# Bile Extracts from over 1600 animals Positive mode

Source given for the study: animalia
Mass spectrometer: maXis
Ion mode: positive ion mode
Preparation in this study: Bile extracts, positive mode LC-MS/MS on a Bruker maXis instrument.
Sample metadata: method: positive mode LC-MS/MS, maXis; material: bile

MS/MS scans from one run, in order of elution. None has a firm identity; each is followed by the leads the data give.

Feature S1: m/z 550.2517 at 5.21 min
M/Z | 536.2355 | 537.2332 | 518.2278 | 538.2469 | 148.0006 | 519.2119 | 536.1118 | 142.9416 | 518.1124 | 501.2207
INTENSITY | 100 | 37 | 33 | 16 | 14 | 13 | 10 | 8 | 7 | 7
Mass differences fit CH5N to 519.2119, CH4O to 518.2278.

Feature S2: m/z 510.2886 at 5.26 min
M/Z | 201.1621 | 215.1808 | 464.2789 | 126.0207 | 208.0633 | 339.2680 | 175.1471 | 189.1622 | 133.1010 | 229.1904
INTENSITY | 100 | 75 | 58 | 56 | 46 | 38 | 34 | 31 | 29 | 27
Best ion formula, uncertain: C27H44NO6S+. Estimated probability 0.58.
Ranked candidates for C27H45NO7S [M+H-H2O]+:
- CC(CCC(=O)NCCS(=O)(=O)O)C1CCC2C3C(O)CC4CC(OC=O)CCC4(C)C3CCC12C (in silico) 14%
- something else 86%
Peak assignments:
- 126.0207 C2H8NO3S+
- 133.1010 C10H13+
- 175.1471 C13H19+
- 189.1622 C14H21+
- 201.1621 C15H21+
- 208.0633 C7H14NO4S+
- 464.2789 C26H42NO4S+ loss of CH2O2

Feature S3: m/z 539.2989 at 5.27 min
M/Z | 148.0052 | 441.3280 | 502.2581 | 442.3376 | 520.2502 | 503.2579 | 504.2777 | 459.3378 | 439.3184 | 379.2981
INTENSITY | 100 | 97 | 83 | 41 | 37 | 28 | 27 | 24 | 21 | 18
Best ion formula, uncertain: C27H48NaO7S+. A better scan would help confirm this.

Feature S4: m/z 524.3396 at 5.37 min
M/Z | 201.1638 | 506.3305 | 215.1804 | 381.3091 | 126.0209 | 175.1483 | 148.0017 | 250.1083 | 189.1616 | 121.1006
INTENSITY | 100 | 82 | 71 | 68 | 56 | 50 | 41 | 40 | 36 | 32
[M+H-H2O]+ of C29H51NO6S; a weak lead is 3alpha,7alpha-dihydroxy-5beta-cholestan-26-oyl taurine, CC(CCCC(C)C1CCC2C3C(O)CC4CC(O)CCC4(C)C3CCC12C)C(=O)NCCS(=O)(=O)O or something close to it. Class: Steroids and steroid derivatives. Estimated probability 0.51.
Ranked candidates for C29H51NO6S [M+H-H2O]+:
- 3alpha,7alpha-dihydroxy-5beta-cholestan-26-oyl taurine, CC(CCCC(C)C1CCC2C3C(O)CC4CC(O)CCC4(C)C3CCC12C)C(=O)NCCS(=O)(=O)O 41%
- something else 59%
Peak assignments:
- 121.1006 C9H13+
- 126.0209 C2H8NO3S+
- 175.1483 C13H19+
- 189.1616 C14H21+
- 201.1638 C15H21+
- 506.3305 C29H48NO4S+ loss of H2O

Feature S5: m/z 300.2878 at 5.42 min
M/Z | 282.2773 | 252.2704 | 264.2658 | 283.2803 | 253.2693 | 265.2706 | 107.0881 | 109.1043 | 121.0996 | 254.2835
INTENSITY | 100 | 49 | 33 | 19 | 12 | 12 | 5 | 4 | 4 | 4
Ion C18H38NO2+, likely [M+H]+ of C18H37NO2; structure open. A better scan would help confirm this. Estimated probability 0.83.
Peak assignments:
- 121.0996 C9H13+ loss of C9H25NO2
- 252.2704 C17H34N+ loss of CH4O2
- 264.2658 C18H34N+ loss of 2 H2O
- 282.2773 C18H36NO+ loss of H2O

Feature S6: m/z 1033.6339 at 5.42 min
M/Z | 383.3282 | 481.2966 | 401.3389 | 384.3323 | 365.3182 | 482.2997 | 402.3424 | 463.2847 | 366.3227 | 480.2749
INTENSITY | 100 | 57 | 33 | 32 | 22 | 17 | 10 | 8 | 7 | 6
Best ion formula, uncertain: C54H97O14S2+. Estimated probability 0.57.
Peak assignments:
- 365.3182 C27H41+
- 383.3282 C27H43O+
- 401.3389 C27H45O2+

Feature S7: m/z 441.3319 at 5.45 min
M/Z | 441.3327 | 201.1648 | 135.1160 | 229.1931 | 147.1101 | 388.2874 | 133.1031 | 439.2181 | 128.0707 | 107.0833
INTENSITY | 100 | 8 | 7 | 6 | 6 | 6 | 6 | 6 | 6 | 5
Best ion formula, uncertain: C27H46NaO3+. Another ion of the same compound would help confirm this.

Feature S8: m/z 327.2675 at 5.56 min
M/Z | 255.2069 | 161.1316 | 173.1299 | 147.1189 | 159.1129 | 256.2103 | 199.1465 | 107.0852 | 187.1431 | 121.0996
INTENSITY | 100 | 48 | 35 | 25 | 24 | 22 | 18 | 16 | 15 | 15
Ion formula C23H35O+; adduct and structure open. Another ion of the same compound would help confirm this. Much of the strong signal is not assigned to this ion.

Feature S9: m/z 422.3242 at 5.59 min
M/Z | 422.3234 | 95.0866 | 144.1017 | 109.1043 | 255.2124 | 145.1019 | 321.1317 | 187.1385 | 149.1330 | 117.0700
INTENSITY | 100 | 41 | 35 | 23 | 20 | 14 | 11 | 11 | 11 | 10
Best ion formula, uncertain: C25H44NO4+.

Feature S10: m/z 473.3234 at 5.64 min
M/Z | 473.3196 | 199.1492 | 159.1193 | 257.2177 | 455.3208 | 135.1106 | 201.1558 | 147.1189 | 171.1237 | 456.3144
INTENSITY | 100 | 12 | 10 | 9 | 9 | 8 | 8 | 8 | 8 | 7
Ion formula C29H45O5+; adduct and structure open. A better scan would help confirm this.

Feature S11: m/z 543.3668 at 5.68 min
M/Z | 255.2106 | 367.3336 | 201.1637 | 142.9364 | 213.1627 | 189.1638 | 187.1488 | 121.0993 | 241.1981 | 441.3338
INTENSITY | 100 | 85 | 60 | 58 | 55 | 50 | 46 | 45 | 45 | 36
Best ion formula, uncertain: C33H51O6+. Estimated probability 0.80.
Peak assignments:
- 121.0993 C9H13+
- 187.1488 C14H19+
- 189.1638 C14H21+
- 201.1637 C15H21+
- 213.1627 C16H21+
- 255.2106 C19H27+
- 367.3336 C27H43+ loss of C6H8O6
- 441.3338 C29H45O3+ loss of C4H6O3

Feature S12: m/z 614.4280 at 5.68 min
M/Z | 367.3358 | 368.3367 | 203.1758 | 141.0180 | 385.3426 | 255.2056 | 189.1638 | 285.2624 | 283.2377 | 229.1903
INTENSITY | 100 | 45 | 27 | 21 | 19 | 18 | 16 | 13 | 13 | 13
Ion C33H60NO9+, likely [M+NH4]+ of C33H56O9; structure open. Much of the strong signal is not assigned to this ion.

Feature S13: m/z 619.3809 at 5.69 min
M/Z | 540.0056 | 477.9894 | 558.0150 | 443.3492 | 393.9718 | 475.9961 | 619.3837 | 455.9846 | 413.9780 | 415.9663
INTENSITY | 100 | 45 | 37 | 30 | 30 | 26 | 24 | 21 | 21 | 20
Best ion formula, uncertain: C35H55O9+. A better scan would help confirm this. Much of the strong signal is not assigned to this ion.

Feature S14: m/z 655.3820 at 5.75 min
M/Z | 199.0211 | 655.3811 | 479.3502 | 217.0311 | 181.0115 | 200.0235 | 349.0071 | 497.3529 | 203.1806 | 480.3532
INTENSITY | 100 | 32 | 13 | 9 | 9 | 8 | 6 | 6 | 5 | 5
Best ion formula, uncertain: C36H56NaO9+. Estimated probability 0.82.
Ranked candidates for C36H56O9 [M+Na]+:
- Calenduloside E, CC1(C)CCC2(C(=O)O)CCC3(C)C(=CCC4C5(C)CCC(OC6OC(C(=O)O)C(O)C(O)C6O)C(C)(C)C5CCC43C)C2C1 11%
- something else 89%
Peak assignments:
- 203.1806 C15H23+
- 217.0311 C6H10NaO7+
- 655.3811 C36H56NaO9+ (precursor)

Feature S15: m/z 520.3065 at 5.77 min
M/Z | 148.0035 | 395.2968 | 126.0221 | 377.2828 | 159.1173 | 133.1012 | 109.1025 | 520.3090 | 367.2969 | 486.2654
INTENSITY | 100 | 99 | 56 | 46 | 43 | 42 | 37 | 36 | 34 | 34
Low-mass fragments fit 109.1025 C8H13+. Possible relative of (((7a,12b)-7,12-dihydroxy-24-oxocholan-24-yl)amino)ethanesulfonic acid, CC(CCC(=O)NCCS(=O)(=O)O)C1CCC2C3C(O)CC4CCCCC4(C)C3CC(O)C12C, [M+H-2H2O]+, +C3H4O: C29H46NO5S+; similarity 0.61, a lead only.
